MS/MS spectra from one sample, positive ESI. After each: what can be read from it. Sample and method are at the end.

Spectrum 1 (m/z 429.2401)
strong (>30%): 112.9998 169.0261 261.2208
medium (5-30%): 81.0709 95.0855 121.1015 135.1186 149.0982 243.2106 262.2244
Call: Tentative composition C27H34NaO3+. Another ion of the same compound would help confirm this. Retention 4.5 min.
Peaks: m/z 261.2208 C18H29O+; m/z 243.2106 C18H27+; m/z 169.0261 C9H6NaO2+; m/z 121.1015 C9H13+; m/z 95.0855 C7H11+; m/z 81.0709 C6H9+

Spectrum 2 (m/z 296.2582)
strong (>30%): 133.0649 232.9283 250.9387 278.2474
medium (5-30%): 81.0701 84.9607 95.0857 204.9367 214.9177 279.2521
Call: Tentative composition C18H34NO2+. Another ion of the same compound would help confirm this. Some main peaks are unassigned, so the spectrum may be mixed. Retention 4.6 min.

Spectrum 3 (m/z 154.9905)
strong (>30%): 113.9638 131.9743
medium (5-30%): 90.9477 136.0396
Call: Likely inorganic or metal-containing ion. Retention 4.5 min.

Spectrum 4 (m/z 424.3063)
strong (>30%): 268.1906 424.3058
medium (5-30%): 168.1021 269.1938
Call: Formula candidates: C24H42NO5+, score 0.59. Under C24H42NO5+: fragment formulas: 268.1906 C15H26NO3+, 168.1021 C9H14NO2+. Retention 4.6 min.

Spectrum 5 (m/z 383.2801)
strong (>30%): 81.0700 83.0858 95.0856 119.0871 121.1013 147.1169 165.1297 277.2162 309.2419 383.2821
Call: Fragments with one fitting formula: 147.1169 C11H15+, 121.1013 C9H13+, 95.0856 C7H11+, 83.0858 C6H11+, 81.0700 C6H9+. Formula candidates: C22H39O5+, score 0.17. Retention 4.6 min.

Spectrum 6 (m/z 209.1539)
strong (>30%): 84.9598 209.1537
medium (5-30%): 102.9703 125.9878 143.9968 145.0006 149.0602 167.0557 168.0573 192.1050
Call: Tentative composition C13H21O2+. Another ion of the same compound would help confirm this. Retention 4.4 min.

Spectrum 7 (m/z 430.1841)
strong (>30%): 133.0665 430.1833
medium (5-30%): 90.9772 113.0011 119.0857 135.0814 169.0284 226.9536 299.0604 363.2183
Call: Tentative composition C21H29NNaO7+. Another ion of the same compound would help confirm this. Retention 4.7 min.

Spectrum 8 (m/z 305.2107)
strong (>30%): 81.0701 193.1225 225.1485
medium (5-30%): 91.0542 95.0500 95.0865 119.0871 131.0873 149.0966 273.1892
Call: Composition C19H29O3+; not identified further. A better scan would help confirm this. Retention 4.7 min.
Peaks: m/z 225.1485 C13H21O3+ loss of C6H8; m/z 193.1225 C12H17O2+; m/z 149.0966 C10H13O+; m/z 95.0865 C7H11+; m/z 95.0500 C6H7O+; m/z 91.0542 C7H7+; m/z 81.0701 C6H9+

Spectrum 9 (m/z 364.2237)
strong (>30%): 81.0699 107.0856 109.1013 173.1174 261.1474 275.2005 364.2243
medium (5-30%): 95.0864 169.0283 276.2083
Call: Tentative composition C18H35ClNO4+. Retention 4.6 min.
Peaks: m/z 364.2243 C18H35ClNO4+ precursor; m/z 276.2083 C15H31ClNO+ loss of C3H4O3; m/z 173.1174 C9H17O3+; m/z 109.1013 C8H13+; m/z 107.0856 C8H11+; m/z 95.0864 C7H11+; m/z 81.0699 C6H9+

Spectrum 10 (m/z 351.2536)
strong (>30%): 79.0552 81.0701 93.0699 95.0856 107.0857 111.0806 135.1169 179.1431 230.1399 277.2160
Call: Fragments with one fitting formula: 135.1169 C10H15+, 111.0806 C7H11O+, 107.0857 C8H11+, 95.0856 C7H11+, 93.0699 C7H9+, 81.0701 C6H9+. Retention 4.6 min.

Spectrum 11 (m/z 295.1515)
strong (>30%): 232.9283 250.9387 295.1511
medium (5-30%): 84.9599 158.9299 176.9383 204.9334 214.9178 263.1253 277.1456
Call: Ion C14H24NaO5+, likely [M+Na]+ of C14H24O5; structure open. Some main peaks are unassigned, so the spectrum may be mixed. Retention 4.4 min.

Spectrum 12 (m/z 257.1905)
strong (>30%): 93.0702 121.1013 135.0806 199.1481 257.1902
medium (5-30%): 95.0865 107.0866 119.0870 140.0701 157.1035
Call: Composition C18H25O+; not identified further. Another ion of the same compound would help confirm this. Retention 4.6 min.

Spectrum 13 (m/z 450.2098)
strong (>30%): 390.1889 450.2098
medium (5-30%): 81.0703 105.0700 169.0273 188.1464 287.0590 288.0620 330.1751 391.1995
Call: Mass differences fit C2H4O2 to 390.1889. Fragments with one fitting formula: 105.0700 C8H9+, 81.0703 C6H9+. Retention 4.5 min.

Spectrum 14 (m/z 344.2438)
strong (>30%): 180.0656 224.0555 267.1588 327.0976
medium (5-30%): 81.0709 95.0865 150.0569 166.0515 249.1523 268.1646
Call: Composition C18H34NO5+; not identified further. A better scan would help confirm this. Retention 4.5 min.

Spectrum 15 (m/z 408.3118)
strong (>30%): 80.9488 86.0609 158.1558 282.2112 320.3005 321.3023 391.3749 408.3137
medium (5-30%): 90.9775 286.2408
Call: No confident match or formula. Retention 4.7 min.

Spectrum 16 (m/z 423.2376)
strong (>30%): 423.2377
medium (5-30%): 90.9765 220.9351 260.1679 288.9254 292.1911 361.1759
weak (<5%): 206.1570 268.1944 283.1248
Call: Not annotated. Retention 4.7 min.

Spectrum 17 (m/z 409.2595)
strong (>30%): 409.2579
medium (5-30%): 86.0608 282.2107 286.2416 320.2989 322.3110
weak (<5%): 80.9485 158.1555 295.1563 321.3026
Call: Fragments with one fitting formula: 86.0608 C4H8NO+. Retention 4.6 min.

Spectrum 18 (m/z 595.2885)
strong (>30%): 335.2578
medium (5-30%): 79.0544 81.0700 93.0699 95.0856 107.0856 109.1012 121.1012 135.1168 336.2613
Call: Probably LPI 18:3, C27H47O12P, as [M+H]+. Retention 4.7 min.
Peaks: m/z 335.2578 C21H35O3+; m/z 135.1168 C10H15+; m/z 121.1012 C9H13+; m/z 109.1012 C8H13+; m/z 107.0856 C8H11+; m/z 95.0856 C7H11+; m/z 93.0699 C7H9+; m/z 81.0700 C6H9+; m/z 79.0544 C6H7+

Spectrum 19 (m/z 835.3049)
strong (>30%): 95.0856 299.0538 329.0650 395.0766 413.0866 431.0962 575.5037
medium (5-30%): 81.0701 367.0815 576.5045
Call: Fragments with one fitting formula: 95.0856 C7H11+, 81.0701 C6H9+. Retention 4.6 min.

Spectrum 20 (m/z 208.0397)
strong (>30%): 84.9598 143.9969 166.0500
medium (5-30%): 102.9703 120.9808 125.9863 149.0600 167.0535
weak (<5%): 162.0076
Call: Likely calcium adduct ion: CaC7H10N3O2+. A better scan would help confirm this. Retention 4.6 min.

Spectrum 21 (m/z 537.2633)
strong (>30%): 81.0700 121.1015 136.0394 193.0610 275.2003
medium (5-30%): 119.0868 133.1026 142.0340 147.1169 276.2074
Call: Fragments with one fitting formula: 147.1169 C11H15+, 121.1015 C9H13+, 81.0700 C6H9+. Retention 4.6 min.

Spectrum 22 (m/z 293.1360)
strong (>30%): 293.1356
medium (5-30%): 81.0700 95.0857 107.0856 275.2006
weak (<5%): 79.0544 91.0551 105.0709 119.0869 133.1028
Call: Composition C14H22NaO5+; not identified further. Another ion of the same compound would help confirm this. Retention 4.5 min.

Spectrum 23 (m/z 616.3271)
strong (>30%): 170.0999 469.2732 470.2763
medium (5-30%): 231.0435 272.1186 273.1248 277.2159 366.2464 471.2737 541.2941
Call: Unknown. Retention 4.5 min.

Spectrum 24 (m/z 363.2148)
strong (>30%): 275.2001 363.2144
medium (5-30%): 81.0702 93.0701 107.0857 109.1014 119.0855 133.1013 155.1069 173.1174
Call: Ion C19H32NaO5+, likely [M+Na]+ of C19H32O5; structure open. A better scan would help confirm this. Retention 4.5 min.
Peaks: m/z 363.2144 C19H32NaO5+ precursor; m/z 275.2001 C18H27O2+ loss of CH5NaO3; m/z 173.1174 C9H17O3+; m/z 155.1069 C9H15O2+; m/z 133.1013 C10H13+; m/z 119.0855 C9H11+; m/z 109.1014 C8H13+; m/z 107.0857 C8H11+; m/z 93.0701 C7H9+; m/z 81.0702 C6H9+

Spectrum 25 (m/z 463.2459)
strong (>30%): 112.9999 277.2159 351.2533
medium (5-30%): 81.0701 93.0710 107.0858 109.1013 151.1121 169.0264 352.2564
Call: Fragments with one fitting formula: 151.1121 C10H15O+, 109.1013 C8H13+, 107.0858 C8H11+, 81.0701 C6H9+. Retention 4.7 min.

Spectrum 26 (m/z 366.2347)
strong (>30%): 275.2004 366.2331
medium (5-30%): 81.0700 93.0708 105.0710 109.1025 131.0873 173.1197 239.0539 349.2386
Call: Fragments with one fitting formula: 81.0700 C6H9+. Retention 4.7 min.

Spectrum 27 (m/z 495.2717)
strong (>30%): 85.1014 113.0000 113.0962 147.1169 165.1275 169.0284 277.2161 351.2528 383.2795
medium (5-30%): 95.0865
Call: Fragments with one fitting formula: 165.1275 C11H17O+, 147.1169 C11H15+, 113.0962 C7H13O+, 85.1014 C6H13+. Retention 4.6 min.

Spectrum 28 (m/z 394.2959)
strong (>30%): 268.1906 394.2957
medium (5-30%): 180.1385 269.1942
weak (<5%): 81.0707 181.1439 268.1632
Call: Tentative composition C23H40NO4+. A better scan would help confirm this. Retention 4.6 min.
Peaks: m/z 394.2957 C23H40NO4+ precursor; m/z 268.1906 C15H26NO3+; m/z 180.1385 C11H18NO+; m/z 81.0707 C6H9+

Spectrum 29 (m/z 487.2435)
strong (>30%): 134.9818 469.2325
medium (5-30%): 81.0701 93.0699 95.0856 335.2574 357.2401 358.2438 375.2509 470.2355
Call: Tentative composition C22H41NaO8P+. Retention 4.5 min.
Peaks: m/z 469.2325 C22H39NaO7P+ loss of H2O; m/z 375.2509 C21H36NaO4+; m/z 134.9818 CH5NaO4P+; m/z 95.0856 C7H11+; m/z 93.0699 C7H9+; m/z 81.0701 C6H9+

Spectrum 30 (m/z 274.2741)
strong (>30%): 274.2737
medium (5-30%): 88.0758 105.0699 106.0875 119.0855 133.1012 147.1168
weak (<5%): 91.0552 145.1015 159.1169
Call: Composition C16H36NO2+; not identified further. A better scan would help confirm this. Retention 4.5 min.

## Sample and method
Species: Zea mays
Acquired on: Q-Exactive
Preparation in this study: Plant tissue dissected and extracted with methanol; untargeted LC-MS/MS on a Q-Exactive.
Treatment: untreated control
Extract: methanol
Material: corn plant tissue
Project: Corn-Bacillus Interaction V
Keywords: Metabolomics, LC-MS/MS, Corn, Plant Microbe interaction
